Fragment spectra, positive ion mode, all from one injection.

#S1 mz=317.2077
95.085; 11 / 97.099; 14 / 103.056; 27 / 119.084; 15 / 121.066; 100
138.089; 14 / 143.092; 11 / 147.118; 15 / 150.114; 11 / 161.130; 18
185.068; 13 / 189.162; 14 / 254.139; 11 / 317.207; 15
Fragments with one fitting formula: 121.066 C8H9O+. Eluted at 582 s.

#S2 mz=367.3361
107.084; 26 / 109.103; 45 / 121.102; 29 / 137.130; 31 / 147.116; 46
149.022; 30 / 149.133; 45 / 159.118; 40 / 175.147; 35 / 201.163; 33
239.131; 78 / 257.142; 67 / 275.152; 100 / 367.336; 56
Tentative composition C27H43+. Some main peaks are unassigned, so the spectrum may be mixed. Eluted at 593 s.

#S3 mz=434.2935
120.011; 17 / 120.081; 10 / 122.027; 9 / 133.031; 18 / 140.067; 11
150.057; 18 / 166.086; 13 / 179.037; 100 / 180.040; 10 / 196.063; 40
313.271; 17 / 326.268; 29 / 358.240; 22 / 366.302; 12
[M+H]+ of C22H43NO5S; a weak lead is CCCCCCCCCCCCCCCC(=O)NC(CSCC(O)CO)C(=O)O or something close to it. Class: Carboxylic acids and derivatives. Eluted at 596 s.
Structure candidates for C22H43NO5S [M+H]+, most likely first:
60% CCCCCCCCCCCCCCCC(=O)NC(CSCC(O)CO)C(=O)O
4% CCCCCCCCCCCCCCCC(=O)NC(CSC(CO)CO)C(=O)O
36% none of these

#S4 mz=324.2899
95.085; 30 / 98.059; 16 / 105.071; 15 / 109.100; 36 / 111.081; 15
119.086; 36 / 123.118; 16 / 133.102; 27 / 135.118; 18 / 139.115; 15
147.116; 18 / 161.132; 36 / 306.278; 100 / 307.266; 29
Losses from the precursor: H2O to 306.278. Fragment formulas: 306.278 C20H36NO+, 161.132 C12H17+, 133.102 C10H13+, 119.086 C9H11+, 109.100 C8H13+, 95.085 C7H11+. Tentatively the lipid NAE 18:2 (C20H37NO2, [M+H]+). Eluted at 611 s.

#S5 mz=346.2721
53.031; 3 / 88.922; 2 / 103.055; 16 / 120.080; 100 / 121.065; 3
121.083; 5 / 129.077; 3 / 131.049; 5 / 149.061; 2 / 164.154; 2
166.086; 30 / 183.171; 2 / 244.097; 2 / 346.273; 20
Assigned ions: 166.086 C9H12NO2+, 131.049 C9H7O+, 120.080 C8H10N+, 103.055 C8H7+. Likely formula C22H35NO2 ([M+H]+, ion C22H36NO2+). Eluted at 611 s.
Structure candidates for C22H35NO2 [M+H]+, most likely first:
11% CCCCCCCCCCC=CCNC(Cc1ccccc1)C(=O)O
89% none of these

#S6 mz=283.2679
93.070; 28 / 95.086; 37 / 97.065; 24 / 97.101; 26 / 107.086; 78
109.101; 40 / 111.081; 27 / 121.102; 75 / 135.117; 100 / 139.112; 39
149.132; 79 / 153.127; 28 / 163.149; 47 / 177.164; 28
Not annotated. Eluted at 614 s.

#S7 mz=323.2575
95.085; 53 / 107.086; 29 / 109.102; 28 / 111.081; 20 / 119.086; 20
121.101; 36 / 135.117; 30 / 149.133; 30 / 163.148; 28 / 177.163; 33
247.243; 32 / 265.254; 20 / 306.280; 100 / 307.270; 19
Tentative composition C20H35O3+. Eluted at 616 s.

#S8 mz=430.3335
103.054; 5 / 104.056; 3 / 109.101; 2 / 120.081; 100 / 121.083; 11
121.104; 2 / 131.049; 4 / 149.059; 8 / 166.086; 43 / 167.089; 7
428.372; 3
Fragments: 166.086 C9H12NO2+, 149.059 C9H9O2+, 120.081 C8H10N+, 103.054 C8H7+. Tentatively the lipid FA 18:1 amide of phenylalanine (C27H43NO3, [M+H]+). Eluted at 628 s.

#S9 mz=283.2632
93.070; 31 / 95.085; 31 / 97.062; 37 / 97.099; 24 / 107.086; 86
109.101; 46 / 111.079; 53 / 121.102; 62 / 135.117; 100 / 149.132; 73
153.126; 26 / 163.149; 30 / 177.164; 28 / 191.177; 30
Tentative composition C18H35O2+. Another ion of the same compound would help confirm this. Some main peaks are unassigned, so the spectrum may be mixed. Eluted at 631 s.

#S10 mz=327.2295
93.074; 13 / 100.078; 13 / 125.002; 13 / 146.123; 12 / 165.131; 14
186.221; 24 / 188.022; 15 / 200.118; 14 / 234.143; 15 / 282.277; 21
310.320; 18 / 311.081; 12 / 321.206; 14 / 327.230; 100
Tentative composition C20H32NaO2+. This scan alone may not settle the call. Some main peaks are unassigned, so the spectrum may be mixed. Eluted at 633 s.

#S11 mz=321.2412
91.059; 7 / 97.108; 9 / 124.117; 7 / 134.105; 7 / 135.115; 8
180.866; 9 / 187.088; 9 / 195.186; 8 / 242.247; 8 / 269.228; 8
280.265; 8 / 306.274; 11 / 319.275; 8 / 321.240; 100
Tentative composition C20H33O3+. This scan alone may not settle the call. Eluted at 634 s.

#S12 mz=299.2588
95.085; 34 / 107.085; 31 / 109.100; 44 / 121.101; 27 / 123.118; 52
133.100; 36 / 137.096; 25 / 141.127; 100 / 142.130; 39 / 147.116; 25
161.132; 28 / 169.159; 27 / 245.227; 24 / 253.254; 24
Losses from the precursor: CH2O2 to 253.254, 3 H2O to 245.227. Assigned ions: 141.127 C9H17O+, 123.118 C9H15+. Tentative composition C18H35O3+. Class: Fatty Acyls. Eluted at 634 s.

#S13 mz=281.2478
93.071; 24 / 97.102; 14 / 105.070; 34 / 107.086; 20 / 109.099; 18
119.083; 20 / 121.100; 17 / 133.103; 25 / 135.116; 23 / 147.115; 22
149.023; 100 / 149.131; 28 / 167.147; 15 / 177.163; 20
Assigned ions: 149.131 C11H17+, 105.070 C8H9+, 93.071 C7H9+. Tentative composition C18H33O2+. Eluted at 635 s.

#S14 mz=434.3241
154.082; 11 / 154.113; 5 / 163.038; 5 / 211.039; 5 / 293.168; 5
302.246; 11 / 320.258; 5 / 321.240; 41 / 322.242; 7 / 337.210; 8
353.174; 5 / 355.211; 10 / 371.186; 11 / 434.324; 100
Tentative composition C26H44NO4+. This scan alone may not settle the call. Eluted at 644 s.

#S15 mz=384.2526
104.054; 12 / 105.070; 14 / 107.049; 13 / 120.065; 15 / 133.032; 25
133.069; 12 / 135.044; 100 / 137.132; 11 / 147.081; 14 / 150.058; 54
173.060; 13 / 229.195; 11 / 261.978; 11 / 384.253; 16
Fragment formulas: 147.081 C10H11O+, 135.044 C8H7O2+, 120.065 C4H10NO3+, 105.070 C8H9+. Tentative composition C24H34NO3+. Class: Benzodioxoles. Eluted at 654 s.
Structure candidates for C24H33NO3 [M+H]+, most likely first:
28% guineensine, CC(C)CNC(=O)C=CC=CCCCCCCC=Cc1ccc2c(c1)OCO2
72% none of these

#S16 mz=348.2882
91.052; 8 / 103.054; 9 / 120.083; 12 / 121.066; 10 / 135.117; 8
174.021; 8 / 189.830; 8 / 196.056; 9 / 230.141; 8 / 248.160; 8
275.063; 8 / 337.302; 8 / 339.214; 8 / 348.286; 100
Ion formula C20H39NNaO2+; adduct and structure open. Another ion of the same compound would help confirm this. Eluted at 660 s.

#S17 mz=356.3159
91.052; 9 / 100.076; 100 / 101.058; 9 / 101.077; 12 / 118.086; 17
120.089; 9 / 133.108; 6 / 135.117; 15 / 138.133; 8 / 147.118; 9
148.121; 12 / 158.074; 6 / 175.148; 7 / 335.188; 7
Likely formula C21H41NO3 ([M+H]+, ion C21H42NO3+). Eluted at 664 s.

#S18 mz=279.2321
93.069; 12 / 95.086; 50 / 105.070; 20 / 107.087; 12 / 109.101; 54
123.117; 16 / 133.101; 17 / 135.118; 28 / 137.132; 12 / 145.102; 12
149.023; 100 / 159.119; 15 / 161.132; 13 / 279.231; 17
Ion formula C18H31O2+; adduct and structure open. Eluted at 666 s.

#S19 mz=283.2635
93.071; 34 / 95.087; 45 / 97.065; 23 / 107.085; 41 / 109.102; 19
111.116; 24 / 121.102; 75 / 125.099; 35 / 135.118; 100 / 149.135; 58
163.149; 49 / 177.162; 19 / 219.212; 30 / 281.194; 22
Ion formula C18H35O2+; adduct and structure open. Some main peaks are unassigned, so the spectrum may be mixed. Eluted at 674 s.

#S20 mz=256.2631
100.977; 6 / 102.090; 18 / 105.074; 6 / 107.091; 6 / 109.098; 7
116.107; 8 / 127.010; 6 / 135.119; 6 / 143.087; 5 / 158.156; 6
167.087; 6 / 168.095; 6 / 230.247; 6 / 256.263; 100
Fragments: 230.247 C14H32NO+, 116.107 C6H14NO+, 102.090 C5H12NO+. Tentative composition C16H34NO+. Eluted at 679 s.

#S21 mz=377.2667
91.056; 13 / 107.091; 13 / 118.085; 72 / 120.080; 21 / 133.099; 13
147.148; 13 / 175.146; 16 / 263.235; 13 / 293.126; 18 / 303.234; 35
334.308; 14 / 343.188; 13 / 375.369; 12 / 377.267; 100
Fragments with one fitting formula: 147.148 C7H19N2O+, 118.085 C5H12NO2+. Eluted at 699 s.

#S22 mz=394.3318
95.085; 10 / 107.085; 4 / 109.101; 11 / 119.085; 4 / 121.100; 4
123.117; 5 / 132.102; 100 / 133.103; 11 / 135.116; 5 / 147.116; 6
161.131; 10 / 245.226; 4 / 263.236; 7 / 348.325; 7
Probably FA 18:2 amide of leucine, C24H43NO3, as [M+H]+. Eluted at 705 s.

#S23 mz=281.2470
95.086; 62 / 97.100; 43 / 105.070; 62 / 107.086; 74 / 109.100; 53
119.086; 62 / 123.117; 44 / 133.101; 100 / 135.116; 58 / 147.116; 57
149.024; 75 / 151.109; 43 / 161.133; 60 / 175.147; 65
Ion formula C18H33O2+; adduct and structure open. This scan alone may not settle the call. Eluted at 711 s.

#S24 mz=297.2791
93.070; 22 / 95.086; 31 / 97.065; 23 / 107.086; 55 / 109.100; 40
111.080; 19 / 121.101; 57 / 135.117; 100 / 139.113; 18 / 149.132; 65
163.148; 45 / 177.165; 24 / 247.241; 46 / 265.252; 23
Losses from the precursor: CH4O to 265.252. Tentatively the lipid FA 18:1 methyl ester (C19H36O2, [M+H]+). Eluted at 712 s.

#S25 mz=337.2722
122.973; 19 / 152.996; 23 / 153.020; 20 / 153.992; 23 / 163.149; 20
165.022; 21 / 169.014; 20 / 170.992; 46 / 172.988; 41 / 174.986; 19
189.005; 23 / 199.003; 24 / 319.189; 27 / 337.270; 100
Ion formula C19H38NaO3+; adduct and structure open. Another ion of the same compound would help confirm this. Some main peaks are unassigned, so the spectrum may be mixed. Eluted at 713 s.

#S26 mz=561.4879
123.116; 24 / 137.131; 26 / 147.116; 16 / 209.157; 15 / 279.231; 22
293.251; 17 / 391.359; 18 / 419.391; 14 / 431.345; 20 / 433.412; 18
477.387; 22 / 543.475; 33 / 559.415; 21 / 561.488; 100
Losses from the precursor: H2O to 543.475. Main product ions: 543.475 C36H63O3+, 137.131 C10H17+, 123.116 C9H15+. Tentative composition C36H65O4+. Eluted at 718 s.

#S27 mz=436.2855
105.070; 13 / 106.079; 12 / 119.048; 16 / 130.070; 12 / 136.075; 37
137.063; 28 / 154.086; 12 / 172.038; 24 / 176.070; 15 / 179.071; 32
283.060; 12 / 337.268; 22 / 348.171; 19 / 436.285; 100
Probably FA 18:1 amide of methionine, C23H43NO3S, as [M+Na]+. Another ion of the same compound would help confirm this. Eluted at 719 s.

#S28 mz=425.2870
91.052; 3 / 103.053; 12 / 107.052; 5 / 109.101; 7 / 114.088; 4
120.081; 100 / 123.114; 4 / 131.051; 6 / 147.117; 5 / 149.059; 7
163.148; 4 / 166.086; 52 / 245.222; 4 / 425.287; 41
Fragments with one fitting formula: 120.081 C8H10N+, 109.101 C8H13+. Often a marker: 120.081 (phenylalanine immonium); isomers are possible. Eluted at 720 s.

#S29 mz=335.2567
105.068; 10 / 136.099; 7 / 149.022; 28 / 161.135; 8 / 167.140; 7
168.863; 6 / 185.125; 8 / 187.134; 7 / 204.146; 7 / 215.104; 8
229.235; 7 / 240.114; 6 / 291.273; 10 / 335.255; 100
Tentative composition C19H36NaO3+. Another ion of the same compound would help confirm this. Eluted at 730 s.

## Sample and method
The study covers: Homo sapiens, Rattus norvegicus
MS platform: maXis
Preparation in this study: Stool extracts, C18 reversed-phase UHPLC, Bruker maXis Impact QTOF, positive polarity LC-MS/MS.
Material: stool
Method: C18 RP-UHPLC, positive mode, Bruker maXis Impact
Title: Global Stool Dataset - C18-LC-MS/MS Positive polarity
